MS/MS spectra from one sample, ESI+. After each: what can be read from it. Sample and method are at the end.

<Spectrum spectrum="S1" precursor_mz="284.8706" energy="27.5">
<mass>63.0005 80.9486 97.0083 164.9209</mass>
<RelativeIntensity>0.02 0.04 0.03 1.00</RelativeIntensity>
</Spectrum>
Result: Reads as inorganic or metal-containing ion. (p = 0.80). Elutes at 33.4 min.

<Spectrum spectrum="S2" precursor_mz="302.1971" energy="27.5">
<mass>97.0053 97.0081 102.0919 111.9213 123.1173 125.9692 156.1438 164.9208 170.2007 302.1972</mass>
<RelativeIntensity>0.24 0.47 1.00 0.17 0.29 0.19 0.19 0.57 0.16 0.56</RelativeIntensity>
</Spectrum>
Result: Small ions: 123.1173 C9H15+, 102.0919 C5H12NO+. The spectrum may be mixed. Elutes at 33.4 min.

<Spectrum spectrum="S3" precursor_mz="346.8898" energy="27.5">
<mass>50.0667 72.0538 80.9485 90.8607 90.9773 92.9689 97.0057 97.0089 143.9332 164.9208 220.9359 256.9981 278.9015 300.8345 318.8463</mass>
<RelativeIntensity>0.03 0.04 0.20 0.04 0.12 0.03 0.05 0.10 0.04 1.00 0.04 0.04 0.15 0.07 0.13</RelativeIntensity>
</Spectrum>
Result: Reads as inorganic or metal-containing ion. (p = 0.80) The spectrum may be mixed. Elutes at 33.3 min.

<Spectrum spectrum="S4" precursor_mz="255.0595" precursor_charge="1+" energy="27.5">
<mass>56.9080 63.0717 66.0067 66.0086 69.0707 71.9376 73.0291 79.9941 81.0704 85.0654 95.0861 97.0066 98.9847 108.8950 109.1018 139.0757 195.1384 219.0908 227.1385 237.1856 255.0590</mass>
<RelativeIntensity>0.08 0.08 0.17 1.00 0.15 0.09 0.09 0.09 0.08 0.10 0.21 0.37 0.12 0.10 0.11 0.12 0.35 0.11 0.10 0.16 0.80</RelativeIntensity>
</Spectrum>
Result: Small ions: 73.0291 C3H5O2+. Elutes at 33.3 min.

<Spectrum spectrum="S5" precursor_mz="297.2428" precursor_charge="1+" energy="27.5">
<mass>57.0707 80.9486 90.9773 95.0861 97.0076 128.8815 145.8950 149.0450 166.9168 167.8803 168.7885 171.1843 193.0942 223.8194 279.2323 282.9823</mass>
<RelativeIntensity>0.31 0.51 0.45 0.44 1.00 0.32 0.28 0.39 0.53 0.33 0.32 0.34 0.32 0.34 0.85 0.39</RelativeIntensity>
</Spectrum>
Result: Ion formula probably C18H33O3+. Some main peaks are unassigned, so the spectrum may be mixed. The spectrum may be mixed. Elutes at 33.4 min.

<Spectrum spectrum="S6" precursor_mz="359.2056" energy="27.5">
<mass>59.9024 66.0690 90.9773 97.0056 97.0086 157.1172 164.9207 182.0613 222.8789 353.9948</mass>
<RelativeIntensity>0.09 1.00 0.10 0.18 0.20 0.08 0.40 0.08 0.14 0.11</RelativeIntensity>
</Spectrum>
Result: Ion formula probably C21H28NO4+. The selected precursor is its M+1 isotope peak. Elutes at 33.5 min.

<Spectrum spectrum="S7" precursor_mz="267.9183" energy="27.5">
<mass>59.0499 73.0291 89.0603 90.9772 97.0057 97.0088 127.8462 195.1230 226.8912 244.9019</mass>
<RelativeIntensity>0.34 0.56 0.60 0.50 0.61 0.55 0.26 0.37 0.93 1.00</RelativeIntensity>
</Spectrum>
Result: Reads as inorganic or metal-containing ion. This scan alone may not settle the call. (p = 0.78) The spectrum may be mixed. Elutes at 33.3 min.

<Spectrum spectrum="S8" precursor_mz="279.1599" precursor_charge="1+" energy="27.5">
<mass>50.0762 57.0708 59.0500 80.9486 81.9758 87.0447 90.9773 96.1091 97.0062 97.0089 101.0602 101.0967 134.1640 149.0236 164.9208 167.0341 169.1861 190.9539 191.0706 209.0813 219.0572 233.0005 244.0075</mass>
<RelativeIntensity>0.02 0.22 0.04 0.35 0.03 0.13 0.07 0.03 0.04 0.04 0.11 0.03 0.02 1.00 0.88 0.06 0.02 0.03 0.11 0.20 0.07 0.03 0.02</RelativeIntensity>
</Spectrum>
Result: Ion formula probably C16H23O4+. Class: Benzene and substituted derivatives. (p = 0.89) The spectrum may be mixed. Elutes at 33.3 min.
Annotated peaks: m/z 57.0708 C4H9+; m/z 59.0500 C3H7O+; m/z 87.0447 C4H7O2+; m/z 101.0602 C5H9O2+; m/z 149.0236 C8H5O3+; m/z 167.0341 C8H7O4+; m/z 191.0706 C11H11O3+ (loss of C5H12O); m/z 209.0813 C11H13O4+ (loss of C5H10)
Possible structures for C16H22O4 [M+H]+ (probability): Diisobutyl phthalate, CC(C)COC(=O)c1ccccc1C(=O)OCC(C)C: 0.09; O=C1CCC2(CC1)OOC1(O2)C2CC3CC(C2)CC1C3: 0.04; something else: 0.87

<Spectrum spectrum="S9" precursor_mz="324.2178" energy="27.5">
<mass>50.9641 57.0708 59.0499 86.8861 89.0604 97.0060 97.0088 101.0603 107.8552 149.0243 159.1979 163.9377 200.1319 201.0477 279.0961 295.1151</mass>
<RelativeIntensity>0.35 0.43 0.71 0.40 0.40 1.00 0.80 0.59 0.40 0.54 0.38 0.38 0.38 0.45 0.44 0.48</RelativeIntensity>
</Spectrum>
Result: Ion formula C18H30NO4+; adduct and structure open. This scan alone may not settle the call. Some main peaks are unassigned, so the spectrum may be mixed. Elutes at 33.3 min.

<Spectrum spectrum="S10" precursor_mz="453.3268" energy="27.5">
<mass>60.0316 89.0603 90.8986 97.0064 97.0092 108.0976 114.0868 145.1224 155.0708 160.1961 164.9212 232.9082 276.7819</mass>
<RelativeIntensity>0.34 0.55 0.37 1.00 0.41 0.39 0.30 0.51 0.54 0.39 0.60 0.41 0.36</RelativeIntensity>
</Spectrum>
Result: Ion formula probably C22H46NO8+. The selected precursor is its M+1 isotope peak. Elutes at 33.5 min.

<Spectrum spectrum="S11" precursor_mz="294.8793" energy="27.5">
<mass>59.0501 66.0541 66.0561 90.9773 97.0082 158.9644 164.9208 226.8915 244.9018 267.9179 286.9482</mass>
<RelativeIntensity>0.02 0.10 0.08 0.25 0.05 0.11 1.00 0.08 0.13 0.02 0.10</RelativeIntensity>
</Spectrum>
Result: Reads as inorganic or metal-containing ion. (p = 0.80). Elutes at 33.3 min.

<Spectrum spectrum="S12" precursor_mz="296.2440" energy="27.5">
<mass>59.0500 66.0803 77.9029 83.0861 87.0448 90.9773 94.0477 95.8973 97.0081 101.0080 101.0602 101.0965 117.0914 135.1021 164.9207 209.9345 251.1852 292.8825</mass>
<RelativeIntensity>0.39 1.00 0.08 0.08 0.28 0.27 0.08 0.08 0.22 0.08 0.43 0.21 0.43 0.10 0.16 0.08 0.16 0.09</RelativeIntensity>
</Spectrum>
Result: Ion formula probably C14H34NO5+. The call may need more than this one scan. (p = 0.80) The spectrum may be mixed. Elutes at 33.3 min.
Annotated peaks: m/z 59.0500 C3H7O+; m/z 83.0861 C6H11+; m/z 87.0448 C4H7O2+; m/z 101.0602 C5H9O2+; m/z 101.0965 C6H13O+; m/z 117.0914 C6H13O2+; m/z 135.1021 C6H15O3+; m/z 251.1852 C12H27O5+ (loss of C2H7N)
Possible structures for C14H30O5 [M+NH4]+ (probability): 1-[2-[2-[2-(2-ethoxyethoxy)ethoxy]ethoxy]ethoxy]butane, CCCCOCCOCCOCCOCCOCC: 0.35; something else: 0.65

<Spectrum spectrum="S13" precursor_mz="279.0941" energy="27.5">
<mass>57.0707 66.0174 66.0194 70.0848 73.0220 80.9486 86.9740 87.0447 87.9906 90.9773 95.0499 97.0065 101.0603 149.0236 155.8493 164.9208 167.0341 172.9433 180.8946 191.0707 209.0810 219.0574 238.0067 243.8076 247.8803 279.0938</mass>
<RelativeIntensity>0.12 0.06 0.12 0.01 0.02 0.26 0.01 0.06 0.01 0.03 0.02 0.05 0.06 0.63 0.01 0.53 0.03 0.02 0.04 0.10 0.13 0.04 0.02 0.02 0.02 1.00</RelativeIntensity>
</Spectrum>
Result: Ion formula probably C18H16OP+. Some main peaks are unassigned, so the spectrum may be mixed. The spectrum may be mixed. Elutes at 33.5 min.

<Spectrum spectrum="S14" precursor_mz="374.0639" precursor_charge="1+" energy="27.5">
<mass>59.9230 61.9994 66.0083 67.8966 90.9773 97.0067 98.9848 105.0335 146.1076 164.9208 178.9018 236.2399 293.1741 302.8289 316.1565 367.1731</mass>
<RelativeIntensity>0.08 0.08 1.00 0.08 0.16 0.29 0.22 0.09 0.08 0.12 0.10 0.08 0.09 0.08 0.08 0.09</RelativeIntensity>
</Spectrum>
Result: Reads as inorganic or metal-containing ion. This scan alone may not settle the call. (p = 0.78). Elutes at 33.5 min.

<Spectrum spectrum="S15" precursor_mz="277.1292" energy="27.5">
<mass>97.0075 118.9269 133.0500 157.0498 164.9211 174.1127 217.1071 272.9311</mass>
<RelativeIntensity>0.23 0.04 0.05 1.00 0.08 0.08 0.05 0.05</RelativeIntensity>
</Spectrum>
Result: [M+H]+ of C12H20O7, probably Triethyl citrate, CCOC(=O)CC(O)(CC(=O)OCC)C(=O)OCC. Class: Carboxylic acids and derivatives. (p = 0.83). Elutes at 33.3 min.
Annotated peaks: m/z 133.0500 C5H9O4+; m/z 157.0498 C7H9O4+; m/z 217.1071 C10H17O5+ (loss of C2H4O2)
Possible structures for C12H20O7 [M+H]+ (probability): Triethyl citrate, CCOC(=O)CC(O)(CC(=O)OCC)C(=O)OCC: 0.83; something else: 0.17

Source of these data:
Sample origin: Homo sapiens
MS platform: Thermo Q Exactive Orbitrap
This injection: method: hexane phase; reversed phase C18; positive mode; extract: hexane phase; material: Adipocyte spheroids; time: day 12; treatment: adipogenic differentiation cocktail; strain: TERT-hWA
Dataset: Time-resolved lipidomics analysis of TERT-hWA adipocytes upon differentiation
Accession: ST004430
